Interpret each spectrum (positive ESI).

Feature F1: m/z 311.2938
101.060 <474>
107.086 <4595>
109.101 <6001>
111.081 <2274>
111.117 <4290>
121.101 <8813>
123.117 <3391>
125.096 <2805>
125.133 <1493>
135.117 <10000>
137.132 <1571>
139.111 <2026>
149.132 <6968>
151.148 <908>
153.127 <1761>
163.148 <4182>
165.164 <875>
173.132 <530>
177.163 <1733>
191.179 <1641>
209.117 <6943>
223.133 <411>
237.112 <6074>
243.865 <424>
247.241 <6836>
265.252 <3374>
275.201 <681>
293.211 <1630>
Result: Fragments with one fitting formula: 165.164 C12H21+, 153.127 C10H17O+, 151.148 C11H19+, 137.132 C10H17+, 125.133 C9H17+, 125.096 C8H13O+, 123.117 C9H15+, 111.117 C8H15+, 111.081 C7H11O+, 109.101 C8H13+, 107.086 C8H11+. Eluted at 6.9 min.

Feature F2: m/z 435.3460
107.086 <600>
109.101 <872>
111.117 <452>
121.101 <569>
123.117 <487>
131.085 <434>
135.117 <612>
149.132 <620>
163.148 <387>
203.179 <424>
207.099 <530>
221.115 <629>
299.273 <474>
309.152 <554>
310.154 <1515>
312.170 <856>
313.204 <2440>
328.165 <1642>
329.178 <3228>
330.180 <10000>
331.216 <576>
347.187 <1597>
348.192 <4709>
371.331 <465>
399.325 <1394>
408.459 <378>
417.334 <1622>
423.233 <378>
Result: Fragments with one fitting formula: 149.132 C11H17+, 135.117 C10H15+, 121.101 C9H13+, 109.101 C8H13+, 107.086 C8H11+. Eluted at 6.9 min.

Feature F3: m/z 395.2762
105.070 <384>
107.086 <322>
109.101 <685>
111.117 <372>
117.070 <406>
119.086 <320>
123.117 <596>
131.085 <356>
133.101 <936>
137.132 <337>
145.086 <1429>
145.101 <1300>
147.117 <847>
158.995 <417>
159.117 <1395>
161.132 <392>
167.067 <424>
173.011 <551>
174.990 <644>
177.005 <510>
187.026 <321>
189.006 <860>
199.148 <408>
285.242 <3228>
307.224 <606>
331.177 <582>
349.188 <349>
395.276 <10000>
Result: Fragments with one fitting formula: 161.132 C12H17+, 159.117 C12H15+, 147.117 C11H15+, 145.101 C11H13+, 145.086 C7H13O3+, 137.132 C10H17+, 133.101 C10H13+, 131.085 C10H11+, 123.117 C9H15+, 119.086 C9H11+, 117.070 C9H9+, 111.117 C8H15+, 109.101 C8H13+, 107.086 C8H11+, 105.070 C8H9+. Eluted at 7.0 min.

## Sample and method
Organisms in the study include: Homo sapiens, Felis catus
Acquired on: qExactive
Study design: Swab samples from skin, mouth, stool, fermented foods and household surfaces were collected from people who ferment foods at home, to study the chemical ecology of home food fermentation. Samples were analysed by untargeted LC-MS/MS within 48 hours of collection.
Extract: 70% methanol swab extract
Method: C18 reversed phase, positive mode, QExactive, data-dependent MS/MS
Dataset: Fermentation Festival Samples GNPS
Keywords: Fermentation
Repository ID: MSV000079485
